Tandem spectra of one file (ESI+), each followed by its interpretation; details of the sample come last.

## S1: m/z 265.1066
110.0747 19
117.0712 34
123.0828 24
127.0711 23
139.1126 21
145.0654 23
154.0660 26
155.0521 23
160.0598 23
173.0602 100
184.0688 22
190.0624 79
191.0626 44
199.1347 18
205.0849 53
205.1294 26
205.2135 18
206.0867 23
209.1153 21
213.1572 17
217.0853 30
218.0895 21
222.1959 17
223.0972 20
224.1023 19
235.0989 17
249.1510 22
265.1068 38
Composition C14H17O5+; not identified further. Elutes at 3.8 min.

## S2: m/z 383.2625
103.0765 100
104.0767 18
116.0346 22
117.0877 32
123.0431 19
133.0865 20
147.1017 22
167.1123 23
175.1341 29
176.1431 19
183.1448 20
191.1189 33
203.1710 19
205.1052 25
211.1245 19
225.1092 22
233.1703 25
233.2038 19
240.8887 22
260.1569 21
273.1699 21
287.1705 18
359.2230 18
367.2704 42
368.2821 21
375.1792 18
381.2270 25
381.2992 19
Best ion formula, uncertain: C18H39O8+. A better scan would help confirm this. Much of the strong signal is not assigned to this ion. Elutes at 3.8 min.

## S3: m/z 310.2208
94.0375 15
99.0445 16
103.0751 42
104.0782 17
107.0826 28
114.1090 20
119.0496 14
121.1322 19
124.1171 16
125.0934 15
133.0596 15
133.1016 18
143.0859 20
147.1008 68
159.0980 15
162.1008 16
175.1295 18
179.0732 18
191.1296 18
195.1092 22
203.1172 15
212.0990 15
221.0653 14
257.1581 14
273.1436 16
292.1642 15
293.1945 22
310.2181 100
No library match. Formula: undetermined. Precursor loses NH3 to 293.1945. Low-mass fragments fit 133.1016 C10H13+, 99.0445 C5H7O2+. Elutes at 3.8 min.

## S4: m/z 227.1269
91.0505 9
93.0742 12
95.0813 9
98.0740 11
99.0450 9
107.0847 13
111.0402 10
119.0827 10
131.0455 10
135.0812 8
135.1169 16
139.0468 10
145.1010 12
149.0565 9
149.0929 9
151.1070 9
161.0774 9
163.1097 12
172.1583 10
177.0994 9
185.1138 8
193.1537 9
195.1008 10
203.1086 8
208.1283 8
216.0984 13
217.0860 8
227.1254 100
Composition C12H19O4+; not identified further. Elutes at 3.8 min.

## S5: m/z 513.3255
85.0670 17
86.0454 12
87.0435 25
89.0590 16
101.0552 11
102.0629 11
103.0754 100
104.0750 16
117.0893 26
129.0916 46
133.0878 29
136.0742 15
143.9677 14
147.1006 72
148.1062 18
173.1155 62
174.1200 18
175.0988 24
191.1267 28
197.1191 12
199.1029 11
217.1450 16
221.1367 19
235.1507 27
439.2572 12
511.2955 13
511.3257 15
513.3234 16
Best ion formula, uncertain: C24H49O11+. Elutes at 3.9 min.

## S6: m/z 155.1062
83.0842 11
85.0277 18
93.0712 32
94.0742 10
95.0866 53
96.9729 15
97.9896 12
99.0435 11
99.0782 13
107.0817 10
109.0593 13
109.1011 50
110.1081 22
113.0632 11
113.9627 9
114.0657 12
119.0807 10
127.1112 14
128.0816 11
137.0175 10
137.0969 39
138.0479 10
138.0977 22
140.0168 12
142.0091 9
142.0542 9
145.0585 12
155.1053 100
Composition C9H15O2+; not identified further. A better scan would help confirm this. Elutes at 3.9 min.

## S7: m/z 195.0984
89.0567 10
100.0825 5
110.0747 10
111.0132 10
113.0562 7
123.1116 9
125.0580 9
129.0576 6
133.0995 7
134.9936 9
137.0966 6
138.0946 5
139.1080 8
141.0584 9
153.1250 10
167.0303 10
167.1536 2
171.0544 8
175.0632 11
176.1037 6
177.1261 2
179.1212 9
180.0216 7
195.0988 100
Composition C9H16NaO3+; not identified further. This ion alone may not settle the call. Elutes at 3.9 min.

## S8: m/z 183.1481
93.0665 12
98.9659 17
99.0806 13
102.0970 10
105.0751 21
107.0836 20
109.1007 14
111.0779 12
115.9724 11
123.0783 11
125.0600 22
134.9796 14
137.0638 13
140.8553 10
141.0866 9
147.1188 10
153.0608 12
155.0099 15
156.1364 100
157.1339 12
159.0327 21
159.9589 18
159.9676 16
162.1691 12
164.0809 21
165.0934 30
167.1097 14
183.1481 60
Best ion formula, uncertain: C10H19N2O+. A better scan would help confirm this. Much of the strong signal is not assigned to this ion. Elutes at 4.0 min.

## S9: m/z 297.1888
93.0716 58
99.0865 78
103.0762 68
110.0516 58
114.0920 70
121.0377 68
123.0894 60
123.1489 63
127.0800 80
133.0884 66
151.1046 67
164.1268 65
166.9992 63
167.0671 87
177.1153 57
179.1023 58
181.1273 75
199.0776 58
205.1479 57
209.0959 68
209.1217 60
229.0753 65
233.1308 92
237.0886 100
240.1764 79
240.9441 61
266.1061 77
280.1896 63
Best ion formula, uncertain: C13H29O7+. A better scan would help confirm this. Much of the strong signal is not assigned to this ion. Elutes at 4.0 min.

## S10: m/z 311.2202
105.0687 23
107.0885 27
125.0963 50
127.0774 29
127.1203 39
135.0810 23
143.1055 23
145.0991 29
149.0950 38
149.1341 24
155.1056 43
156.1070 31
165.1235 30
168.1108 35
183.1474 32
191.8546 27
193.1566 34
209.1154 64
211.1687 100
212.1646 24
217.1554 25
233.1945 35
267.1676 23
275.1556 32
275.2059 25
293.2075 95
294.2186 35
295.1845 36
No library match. Formula: undetermined. Low-mass fragments fit 135.0810 C9H11O+, 125.0963 C8H13O+. Elutes at 4.0 min.

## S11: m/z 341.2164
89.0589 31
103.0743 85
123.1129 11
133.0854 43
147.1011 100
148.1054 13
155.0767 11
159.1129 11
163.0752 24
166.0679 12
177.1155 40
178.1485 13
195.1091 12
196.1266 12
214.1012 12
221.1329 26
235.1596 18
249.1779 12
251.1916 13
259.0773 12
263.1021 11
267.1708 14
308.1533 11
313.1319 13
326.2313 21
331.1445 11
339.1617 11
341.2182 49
Ion C15H33O8+, likely [M+H]+ of C15H32O8; structure open. Elutes at 4.0 min.

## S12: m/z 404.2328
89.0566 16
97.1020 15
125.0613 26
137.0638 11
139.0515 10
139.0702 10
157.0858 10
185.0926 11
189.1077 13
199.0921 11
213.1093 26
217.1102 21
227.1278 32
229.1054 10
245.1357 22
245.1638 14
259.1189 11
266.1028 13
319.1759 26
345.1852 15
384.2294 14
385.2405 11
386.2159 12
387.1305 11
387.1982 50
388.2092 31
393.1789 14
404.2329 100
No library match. Formula: undetermined. Low-mass fragments fit 97.1020 C7H13+. Elutes at 4.0 min.

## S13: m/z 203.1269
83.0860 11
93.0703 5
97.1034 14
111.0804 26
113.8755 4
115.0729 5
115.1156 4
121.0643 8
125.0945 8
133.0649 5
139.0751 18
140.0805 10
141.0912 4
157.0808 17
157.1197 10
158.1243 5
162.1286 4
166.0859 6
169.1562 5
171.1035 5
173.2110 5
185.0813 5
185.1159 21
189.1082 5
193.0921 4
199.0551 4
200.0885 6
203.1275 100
Ion C10H19O4+, likely [M+H]+ of C10H18O4; structure open. Elutes at 4.0 min.

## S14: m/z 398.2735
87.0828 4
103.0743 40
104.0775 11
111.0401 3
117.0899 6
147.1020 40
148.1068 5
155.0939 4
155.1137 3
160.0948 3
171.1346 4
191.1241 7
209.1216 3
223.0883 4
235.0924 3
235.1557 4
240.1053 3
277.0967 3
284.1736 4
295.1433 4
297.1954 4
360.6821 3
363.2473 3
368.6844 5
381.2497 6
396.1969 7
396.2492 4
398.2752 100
Best ion formula, uncertain: C18H40NO8+. Elutes at 4.0 min.
Peak assignments: 398.2752 C18H40NO8+ (precursor) | 381.2497 C18H37O8+ (loss of NH3) | 240.1053 C8H18NO7+ | 147.1020 C7H15O3+ | 117.0899 C6H13O2+ | 103.0743 C5H11O2+

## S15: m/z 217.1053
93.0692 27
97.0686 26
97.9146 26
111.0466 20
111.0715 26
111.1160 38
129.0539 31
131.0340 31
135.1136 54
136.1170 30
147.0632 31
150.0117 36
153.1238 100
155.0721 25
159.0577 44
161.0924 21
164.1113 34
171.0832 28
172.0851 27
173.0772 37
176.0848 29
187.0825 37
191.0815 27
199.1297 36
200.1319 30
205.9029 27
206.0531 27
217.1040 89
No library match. Formula: undetermined. Precursor loses CH3NO to 172.0851. Low-mass fragments fit 111.1160 C8H15+, 93.0692 C7H9+. Elutes at 4.0 min.

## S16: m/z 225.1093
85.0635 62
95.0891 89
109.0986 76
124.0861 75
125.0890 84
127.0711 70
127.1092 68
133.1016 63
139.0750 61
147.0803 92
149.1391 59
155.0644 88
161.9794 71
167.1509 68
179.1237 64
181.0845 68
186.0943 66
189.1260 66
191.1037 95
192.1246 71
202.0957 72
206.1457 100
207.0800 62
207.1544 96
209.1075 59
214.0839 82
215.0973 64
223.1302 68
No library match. Formula: undetermined. Low-mass fragments fit 149.1391 C5H17N4O+, 124.0861 C6H10N3+. Elutes at 4.0 min.

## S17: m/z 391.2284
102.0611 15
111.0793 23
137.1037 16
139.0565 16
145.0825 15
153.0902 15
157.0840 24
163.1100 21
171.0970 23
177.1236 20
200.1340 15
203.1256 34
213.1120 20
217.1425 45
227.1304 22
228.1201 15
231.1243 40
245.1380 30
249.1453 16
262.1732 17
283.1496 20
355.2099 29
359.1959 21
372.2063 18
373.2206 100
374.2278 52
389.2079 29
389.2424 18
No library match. Formula: undetermined. Elutes at 4.1 min.

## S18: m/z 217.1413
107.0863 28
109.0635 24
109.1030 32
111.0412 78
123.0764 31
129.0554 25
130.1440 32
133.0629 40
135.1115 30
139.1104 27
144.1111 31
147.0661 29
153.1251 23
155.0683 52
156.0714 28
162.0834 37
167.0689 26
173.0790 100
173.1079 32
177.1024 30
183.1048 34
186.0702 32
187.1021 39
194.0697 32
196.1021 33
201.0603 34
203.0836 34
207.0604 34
Best ion formula, uncertain: C11H21O4+. A better scan would help confirm this. Much of the strong signal is not assigned to this ion. Elutes at 4.1 min.

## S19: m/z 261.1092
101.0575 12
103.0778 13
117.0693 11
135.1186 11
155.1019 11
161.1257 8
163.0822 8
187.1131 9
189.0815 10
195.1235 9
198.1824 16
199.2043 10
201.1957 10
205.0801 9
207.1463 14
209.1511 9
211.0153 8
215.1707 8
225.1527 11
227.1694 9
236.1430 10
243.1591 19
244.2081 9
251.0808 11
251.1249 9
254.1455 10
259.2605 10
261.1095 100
Best ion formula, uncertain: C13H18NaO4+. This ion alone may not settle the call. Much of the strong signal is not assigned to this ion. Elutes at 4.1 min.

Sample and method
Species: Homo sapiens
Acquired on: maXis
Preparation in this study: Moist swabs (50% ethanol) extracted in ethanol-water 1:1; reverse phase C18 LC, positive electrospray on a maXis Impact HD QTOF; amitriptyline as internal standard.
Study design: Forensic study of skin chemistry from swabs of volunteers' hands (fingers and palm) and of their personal objects such as phones, keys and wallets. Samples come from many healthy volunteers, analysed by LC-MS/MS.
Material: skin swab, pinky finger
Extract: ethanol-water (1:1)
Method: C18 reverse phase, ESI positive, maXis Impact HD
Clinical group: healthy
Data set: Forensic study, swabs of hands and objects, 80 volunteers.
